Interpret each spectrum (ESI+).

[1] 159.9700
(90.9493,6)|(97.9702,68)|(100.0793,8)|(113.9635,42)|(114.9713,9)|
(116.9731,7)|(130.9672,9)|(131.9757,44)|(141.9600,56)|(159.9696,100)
Likely inorganic or metal-containing ion. Retention 2.1 min.

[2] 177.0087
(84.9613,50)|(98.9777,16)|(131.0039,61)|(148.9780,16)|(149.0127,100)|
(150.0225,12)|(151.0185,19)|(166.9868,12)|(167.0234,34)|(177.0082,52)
Reads as iron adduct ion (FeC4H11NO3+). A better scan would help confirm this. Retention 2.2 min.

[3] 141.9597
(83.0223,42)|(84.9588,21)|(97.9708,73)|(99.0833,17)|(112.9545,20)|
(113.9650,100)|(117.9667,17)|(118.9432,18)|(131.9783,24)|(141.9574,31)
Likely inorganic or metal-containing ion. A better scan would help confirm this. Retention 2.6 min.

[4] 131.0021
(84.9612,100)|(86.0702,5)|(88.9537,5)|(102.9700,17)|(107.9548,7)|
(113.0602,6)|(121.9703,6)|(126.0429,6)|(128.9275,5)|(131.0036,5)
Likely inorganic or metal-containing ion. Retention 2.2 min.

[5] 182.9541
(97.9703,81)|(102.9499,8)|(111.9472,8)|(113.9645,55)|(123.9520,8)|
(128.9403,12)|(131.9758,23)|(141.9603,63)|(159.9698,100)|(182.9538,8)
Likely inorganic or metal-containing ion. Retention 2.4 min.

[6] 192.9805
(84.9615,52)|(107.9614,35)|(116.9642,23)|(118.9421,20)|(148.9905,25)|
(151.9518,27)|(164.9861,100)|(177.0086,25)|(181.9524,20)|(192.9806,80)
Likely inorganic or metal-containing ion. Retention 2.2 min.

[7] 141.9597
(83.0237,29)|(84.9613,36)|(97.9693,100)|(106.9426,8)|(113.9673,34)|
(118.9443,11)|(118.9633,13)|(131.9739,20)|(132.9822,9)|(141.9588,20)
Likely inorganic or metal-containing ion. Retention 2.1 min.

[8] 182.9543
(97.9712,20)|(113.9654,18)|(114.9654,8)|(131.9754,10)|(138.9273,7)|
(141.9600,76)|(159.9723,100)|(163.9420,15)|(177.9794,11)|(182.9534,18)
Likely inorganic or metal-containing ion. Retention 2.3 min.

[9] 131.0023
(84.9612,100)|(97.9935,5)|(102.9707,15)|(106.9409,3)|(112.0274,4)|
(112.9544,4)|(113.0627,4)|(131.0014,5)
Likely inorganic or metal-containing ion. Retention 2.2 min.

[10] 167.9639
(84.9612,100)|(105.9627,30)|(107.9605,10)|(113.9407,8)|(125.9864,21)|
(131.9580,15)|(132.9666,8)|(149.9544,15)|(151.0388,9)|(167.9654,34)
Likely inorganic or metal-containing ion. Retention 2.0 min.

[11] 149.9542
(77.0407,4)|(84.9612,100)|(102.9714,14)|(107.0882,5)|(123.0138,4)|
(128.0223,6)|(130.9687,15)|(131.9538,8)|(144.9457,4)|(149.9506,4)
Likely inorganic or metal-containing ion. Retention 2.3 min.

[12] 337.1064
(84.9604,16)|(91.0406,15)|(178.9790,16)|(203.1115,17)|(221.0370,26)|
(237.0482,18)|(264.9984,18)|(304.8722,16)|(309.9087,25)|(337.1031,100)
Formula: undetermined. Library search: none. Retention 2.4 min.

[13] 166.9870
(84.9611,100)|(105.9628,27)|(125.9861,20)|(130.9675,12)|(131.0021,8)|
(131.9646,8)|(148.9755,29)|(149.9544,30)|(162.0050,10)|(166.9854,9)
Likely inorganic or metal-containing ion. Retention 2.2 min.

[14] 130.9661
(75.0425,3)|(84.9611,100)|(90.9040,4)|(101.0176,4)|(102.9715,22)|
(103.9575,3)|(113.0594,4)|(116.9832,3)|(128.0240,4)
Likely inorganic or metal-containing ion. A better scan would help confirm this. Retention 2.1 min.

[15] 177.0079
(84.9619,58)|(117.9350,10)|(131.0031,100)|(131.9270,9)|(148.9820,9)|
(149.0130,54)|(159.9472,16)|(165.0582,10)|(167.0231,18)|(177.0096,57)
Reads as iron adduct ion (FeC4H11NO3+). Retention 2.1 min.

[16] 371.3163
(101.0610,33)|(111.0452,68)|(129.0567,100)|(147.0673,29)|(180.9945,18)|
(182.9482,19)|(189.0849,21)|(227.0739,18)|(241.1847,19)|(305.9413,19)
Composition C22H43O4+; not identified further. Much of the strong signal is not assigned to this ion. Retention 2.6 min.

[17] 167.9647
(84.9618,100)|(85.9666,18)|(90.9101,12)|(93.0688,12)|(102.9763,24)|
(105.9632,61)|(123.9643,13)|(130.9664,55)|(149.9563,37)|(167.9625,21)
Likely inorganic or metal-containing ion. Retention 2.3 min.

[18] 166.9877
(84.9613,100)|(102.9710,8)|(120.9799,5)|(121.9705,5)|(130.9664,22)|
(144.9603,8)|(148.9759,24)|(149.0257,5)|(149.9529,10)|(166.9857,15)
Likely inorganic or metal-containing ion. Retention 2.6 min.

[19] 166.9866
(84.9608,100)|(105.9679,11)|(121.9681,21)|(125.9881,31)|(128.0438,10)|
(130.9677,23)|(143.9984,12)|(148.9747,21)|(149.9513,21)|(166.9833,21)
Likely inorganic or metal-containing ion. Retention 2.6 min.

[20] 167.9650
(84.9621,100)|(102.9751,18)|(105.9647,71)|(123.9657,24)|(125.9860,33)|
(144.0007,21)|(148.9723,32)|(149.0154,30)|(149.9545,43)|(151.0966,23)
Likely inorganic or metal-containing ion. Retention 2.5 min.

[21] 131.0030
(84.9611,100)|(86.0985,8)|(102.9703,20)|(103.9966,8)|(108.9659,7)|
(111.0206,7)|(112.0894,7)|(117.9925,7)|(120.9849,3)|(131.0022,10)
Likely inorganic or metal-containing ion. Retention 2.2 min.

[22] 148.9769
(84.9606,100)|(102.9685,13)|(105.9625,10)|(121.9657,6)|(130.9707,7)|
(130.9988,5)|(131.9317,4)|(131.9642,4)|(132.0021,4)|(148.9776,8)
Reads as iron adduct ion (FeC2H7NO3+). Retention 2.4 min.

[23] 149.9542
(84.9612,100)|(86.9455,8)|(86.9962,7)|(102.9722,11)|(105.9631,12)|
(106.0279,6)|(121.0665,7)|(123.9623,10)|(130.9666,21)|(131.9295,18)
Likely inorganic or metal-containing ion. Retention 2.3 min.

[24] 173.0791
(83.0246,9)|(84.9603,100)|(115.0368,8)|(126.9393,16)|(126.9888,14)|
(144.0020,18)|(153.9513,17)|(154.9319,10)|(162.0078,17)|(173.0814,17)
Likely inorganic or metal-containing ion. A better scan would help confirm this. Retention 2.5 min.

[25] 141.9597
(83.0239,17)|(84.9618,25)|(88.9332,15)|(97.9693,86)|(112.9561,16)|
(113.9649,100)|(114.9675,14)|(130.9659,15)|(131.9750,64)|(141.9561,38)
Likely inorganic or metal-containing ion. Retention 2.1 min.

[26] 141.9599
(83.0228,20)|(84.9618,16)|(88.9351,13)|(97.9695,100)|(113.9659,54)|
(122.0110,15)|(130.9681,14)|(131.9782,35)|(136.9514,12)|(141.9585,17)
Likely inorganic or metal-containing ion. Retention 2.1 min.

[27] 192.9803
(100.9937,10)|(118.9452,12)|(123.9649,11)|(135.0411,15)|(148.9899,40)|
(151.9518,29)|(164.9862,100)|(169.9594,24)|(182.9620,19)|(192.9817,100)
Likely inorganic or metal-containing ion. Retention 2.2 min.

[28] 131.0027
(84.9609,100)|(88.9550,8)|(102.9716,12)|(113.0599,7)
Likely inorganic or metal-containing ion. Retention 2.2 min.

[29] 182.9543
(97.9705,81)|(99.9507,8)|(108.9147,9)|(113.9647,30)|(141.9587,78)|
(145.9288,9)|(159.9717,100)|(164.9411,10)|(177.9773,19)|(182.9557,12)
Likely inorganic or metal-containing ion. Retention 2.4 min.

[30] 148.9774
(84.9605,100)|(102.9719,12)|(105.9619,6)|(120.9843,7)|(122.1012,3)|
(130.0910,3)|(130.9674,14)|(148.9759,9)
Reads as iron adduct ion (FeC2H7NO3+). Retention 2.4 min.

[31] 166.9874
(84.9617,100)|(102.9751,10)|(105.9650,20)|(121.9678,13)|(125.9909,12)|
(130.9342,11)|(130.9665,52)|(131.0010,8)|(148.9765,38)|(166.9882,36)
Likely inorganic or metal-containing ion. Retention 2.1 min.

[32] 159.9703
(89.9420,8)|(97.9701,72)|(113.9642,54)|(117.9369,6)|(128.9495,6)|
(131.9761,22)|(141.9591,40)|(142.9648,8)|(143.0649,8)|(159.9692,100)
Likely inorganic or metal-containing ion. Retention 2.1 min.

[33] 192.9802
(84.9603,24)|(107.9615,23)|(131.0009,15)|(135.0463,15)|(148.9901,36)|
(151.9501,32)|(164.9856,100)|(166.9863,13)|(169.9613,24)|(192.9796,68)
Likely inorganic or metal-containing ion. Retention 2.2 min.

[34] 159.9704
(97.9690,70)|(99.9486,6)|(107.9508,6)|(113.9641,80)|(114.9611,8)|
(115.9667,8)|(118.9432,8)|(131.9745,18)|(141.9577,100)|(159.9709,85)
Likely inorganic or metal-containing ion. Retention 2.1 min.

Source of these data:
Source: Mus musculus
Mass spectrometer: maXis 4G
Preparation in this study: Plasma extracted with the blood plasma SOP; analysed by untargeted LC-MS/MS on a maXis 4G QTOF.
This injection: group: germ-free mouse
Data set: Nobel twin study blood plasma
